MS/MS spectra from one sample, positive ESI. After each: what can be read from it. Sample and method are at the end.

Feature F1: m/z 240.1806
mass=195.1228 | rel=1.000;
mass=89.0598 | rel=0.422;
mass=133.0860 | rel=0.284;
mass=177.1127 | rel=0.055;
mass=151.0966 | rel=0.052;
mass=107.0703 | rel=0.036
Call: [M+NH4]+ of C10H22O5, probably 3,6,9,12-Tetraoxatetradecan-1-ol, CCOCCOCCOCCOCCO. Likely class: Organooxygen compounds. Retention 113 s.
Ranked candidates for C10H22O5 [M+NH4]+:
  3,6,9,12-Tetraoxatetradecan-1-ol, CCOCCOCCOCCOCCO, p=73%
  not listed, p=27%

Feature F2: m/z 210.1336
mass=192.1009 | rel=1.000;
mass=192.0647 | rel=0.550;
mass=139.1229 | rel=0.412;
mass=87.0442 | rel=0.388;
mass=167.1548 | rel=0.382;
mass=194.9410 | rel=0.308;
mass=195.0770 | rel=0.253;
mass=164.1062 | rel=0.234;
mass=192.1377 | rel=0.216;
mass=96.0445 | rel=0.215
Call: Ion formula probably C8H20NO5+. The call may need more than this one scan. Retention 65 s.

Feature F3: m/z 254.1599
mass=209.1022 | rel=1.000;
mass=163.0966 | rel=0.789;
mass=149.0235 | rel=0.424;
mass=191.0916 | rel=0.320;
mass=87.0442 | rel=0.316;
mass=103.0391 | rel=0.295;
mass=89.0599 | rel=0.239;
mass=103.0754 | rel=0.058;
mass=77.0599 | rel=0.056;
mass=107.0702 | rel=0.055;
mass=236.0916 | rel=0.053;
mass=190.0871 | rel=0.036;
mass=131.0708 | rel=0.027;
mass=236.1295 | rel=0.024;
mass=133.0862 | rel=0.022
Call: Ion formula probably C10H24NO6+. Retention 115 s.

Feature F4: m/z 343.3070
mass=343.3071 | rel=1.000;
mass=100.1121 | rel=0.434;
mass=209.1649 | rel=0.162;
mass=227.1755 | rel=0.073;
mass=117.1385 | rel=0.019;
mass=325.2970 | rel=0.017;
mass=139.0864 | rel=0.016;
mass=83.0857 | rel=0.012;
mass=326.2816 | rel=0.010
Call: Tentatively N,N'-bis(6-aminohexyl)hexanediamide, NCCCCCCNC(=O)CCCCC(=O)NCCCCCCN (C18H38N4O2, [M+H]+). Retention 98 s.
Ranked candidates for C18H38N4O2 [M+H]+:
  N,N'-bis(6-aminohexyl)hexanediamide, NCCCCCCNC(=O)CCCCC(=O)NCCCCCCN, p=58%
  not listed, p=42%

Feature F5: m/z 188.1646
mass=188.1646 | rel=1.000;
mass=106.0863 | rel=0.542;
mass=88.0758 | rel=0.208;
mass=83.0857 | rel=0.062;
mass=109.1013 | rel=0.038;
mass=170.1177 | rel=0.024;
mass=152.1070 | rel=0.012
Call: Tentatively Cyclohexyldiethanolamine, OCCN(CCO)C1CCCCC1 (C10H21NO2, [M+H]+). Likely class: Organonitrogen compounds. Retention 89 s.
Ranked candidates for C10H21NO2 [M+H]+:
  Cyclohexyldiethanolamine, OCCN(CCO)C1CCCCC1, p=67%
  not listed, p=33%

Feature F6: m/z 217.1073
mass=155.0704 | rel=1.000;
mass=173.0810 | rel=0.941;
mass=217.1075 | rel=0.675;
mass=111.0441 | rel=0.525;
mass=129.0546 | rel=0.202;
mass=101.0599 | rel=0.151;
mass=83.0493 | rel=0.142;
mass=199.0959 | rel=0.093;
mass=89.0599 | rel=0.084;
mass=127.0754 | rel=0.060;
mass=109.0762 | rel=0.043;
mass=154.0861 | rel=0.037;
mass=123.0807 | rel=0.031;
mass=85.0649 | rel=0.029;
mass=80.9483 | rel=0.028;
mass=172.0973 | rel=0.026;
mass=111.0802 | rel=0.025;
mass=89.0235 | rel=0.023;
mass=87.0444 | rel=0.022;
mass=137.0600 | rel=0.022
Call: [M+H]+ of C10H16O5; a weak lead is Lactone G (AA-DEG), O=C1CCCCC(=O)OCCOCCO1 or something close to it. Retention 88 s.
Ranked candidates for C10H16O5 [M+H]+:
  Lactone G (AA-DEG), O=C1CCCCC(=O)OCCOCCO1, p=43%
  not listed, p=57%

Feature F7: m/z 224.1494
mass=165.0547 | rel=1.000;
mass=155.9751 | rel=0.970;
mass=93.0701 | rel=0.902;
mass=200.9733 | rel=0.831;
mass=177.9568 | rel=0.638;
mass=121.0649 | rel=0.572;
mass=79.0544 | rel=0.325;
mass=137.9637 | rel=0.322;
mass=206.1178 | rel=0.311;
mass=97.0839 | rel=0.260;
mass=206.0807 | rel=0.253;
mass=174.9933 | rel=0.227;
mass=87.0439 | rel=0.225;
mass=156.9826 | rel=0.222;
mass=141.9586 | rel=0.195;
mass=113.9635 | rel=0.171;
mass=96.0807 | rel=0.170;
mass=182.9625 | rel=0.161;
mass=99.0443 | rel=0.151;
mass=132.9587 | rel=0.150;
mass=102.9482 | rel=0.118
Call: Unassigned. Retention 101 s.

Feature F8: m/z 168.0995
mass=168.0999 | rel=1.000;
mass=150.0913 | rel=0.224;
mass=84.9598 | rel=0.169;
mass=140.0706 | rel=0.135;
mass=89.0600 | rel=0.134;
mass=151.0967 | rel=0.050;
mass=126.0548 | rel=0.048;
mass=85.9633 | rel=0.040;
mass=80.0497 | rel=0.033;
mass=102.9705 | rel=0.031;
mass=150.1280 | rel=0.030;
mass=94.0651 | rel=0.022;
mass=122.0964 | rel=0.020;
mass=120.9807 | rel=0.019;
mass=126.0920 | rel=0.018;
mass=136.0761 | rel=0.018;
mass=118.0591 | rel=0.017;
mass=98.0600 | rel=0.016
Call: Small ions: 126.0920 C7H12NO+, 94.0651 C6H8N+, 89.0600 C4H9O2+. Often a marker: 89.0600 (polyethylene glycol unit); isomers are possible. Retention 131 s.

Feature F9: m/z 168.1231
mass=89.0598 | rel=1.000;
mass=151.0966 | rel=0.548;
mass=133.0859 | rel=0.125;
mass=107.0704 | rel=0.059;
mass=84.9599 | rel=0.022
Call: [M+NH4]+ of C6H14O4, probably Triethylene glycol, OCCOCCOCCO. Likely class: Organooxygen compounds. Retention 68 s.
Ranked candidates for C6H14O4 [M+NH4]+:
  Triethylene glycol, OCCOCCOCCO, p=80%
  not listed, p=20%

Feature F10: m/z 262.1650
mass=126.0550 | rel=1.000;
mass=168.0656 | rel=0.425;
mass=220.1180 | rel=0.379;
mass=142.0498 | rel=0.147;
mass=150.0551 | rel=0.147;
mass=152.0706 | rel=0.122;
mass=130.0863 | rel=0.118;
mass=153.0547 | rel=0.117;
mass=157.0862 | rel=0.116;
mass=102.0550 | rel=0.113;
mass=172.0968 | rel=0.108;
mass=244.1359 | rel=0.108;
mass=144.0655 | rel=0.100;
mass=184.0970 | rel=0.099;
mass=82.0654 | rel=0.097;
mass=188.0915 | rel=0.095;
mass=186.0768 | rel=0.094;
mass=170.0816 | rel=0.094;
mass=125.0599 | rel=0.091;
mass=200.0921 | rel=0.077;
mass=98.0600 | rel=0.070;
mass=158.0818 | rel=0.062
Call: Ion formula probably C12H24NO5+. The call may need more than this one scan. Retention 126 s.

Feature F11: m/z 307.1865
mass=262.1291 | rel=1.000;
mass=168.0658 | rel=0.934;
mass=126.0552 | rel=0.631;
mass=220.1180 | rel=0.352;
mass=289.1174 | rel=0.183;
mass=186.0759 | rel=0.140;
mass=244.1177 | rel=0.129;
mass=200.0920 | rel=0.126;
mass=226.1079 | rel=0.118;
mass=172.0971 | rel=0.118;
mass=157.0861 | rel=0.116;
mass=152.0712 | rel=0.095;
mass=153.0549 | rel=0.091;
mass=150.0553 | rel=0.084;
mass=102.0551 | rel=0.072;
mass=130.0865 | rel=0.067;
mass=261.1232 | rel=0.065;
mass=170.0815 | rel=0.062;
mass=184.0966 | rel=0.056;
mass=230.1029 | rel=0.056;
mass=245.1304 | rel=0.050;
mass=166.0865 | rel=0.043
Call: Mass differences fit C2H7N to 262.1291. Small ions: 172.0971 C8H14NO3+, 157.0861 C8H13O3+, 102.0551 C4H8NO2+. Retention 128 s.

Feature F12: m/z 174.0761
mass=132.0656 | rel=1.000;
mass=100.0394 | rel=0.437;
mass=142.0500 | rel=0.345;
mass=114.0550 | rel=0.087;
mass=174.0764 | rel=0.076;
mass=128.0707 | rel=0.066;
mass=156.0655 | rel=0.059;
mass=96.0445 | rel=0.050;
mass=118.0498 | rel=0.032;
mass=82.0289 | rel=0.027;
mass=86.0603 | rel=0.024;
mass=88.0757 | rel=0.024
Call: Ion C7H12NO4+, likely [M+H]+ of C7H11NO4; structure open. Retention 93 s.

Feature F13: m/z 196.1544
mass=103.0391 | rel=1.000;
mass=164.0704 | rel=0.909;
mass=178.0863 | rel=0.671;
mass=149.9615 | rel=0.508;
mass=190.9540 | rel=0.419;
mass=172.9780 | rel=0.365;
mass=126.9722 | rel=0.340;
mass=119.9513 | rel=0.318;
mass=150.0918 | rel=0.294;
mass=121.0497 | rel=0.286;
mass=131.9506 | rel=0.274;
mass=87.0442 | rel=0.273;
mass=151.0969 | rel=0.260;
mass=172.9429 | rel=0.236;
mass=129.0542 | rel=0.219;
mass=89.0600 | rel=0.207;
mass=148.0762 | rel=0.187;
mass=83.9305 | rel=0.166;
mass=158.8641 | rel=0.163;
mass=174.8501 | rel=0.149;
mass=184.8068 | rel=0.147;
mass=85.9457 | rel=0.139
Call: Ion formula probably C8H22NO4+. This scan alone may not settle the call. Retention 69 s.

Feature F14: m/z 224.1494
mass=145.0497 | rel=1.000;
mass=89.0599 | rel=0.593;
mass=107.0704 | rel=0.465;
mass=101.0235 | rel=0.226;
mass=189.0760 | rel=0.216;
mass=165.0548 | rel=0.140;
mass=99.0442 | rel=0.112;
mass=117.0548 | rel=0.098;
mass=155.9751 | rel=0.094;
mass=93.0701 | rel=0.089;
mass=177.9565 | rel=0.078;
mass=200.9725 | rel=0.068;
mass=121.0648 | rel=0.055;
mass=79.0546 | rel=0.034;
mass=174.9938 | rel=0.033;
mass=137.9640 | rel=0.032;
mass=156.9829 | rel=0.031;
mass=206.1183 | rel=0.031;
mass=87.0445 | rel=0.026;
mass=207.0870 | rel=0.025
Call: Ion formula probably C9H22NO5+. This ion alone may not settle the call. Retention 132 s.

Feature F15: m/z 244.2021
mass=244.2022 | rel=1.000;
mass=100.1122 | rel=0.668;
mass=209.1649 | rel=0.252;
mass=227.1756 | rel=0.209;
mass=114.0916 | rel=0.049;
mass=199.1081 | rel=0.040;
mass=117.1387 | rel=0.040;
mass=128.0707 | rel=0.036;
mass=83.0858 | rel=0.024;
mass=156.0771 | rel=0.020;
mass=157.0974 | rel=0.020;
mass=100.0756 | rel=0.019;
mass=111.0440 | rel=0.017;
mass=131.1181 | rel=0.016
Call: Tentatively N'-(6-aminohexyl)hexanediamide, NCCCCCCNC(=O)CCCCC(N)=O (C12H25N3O2, [M+H]+). Retention 68 s.
Ranked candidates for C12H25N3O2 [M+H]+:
  N'-(6-aminohexyl)hexanediamide, NCCCCCCNC(=O)CCCCC(N)=O, p=52%
  not listed, p=48%

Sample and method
Source given for the study: environmental samples
MS platform: Q Exactive
Setting: coral reef
Material: reef water dissolved organic matter
Title: Moorea2021 Diel PearlJam Recharge
Keywords: Coral reefs, DOM
Repository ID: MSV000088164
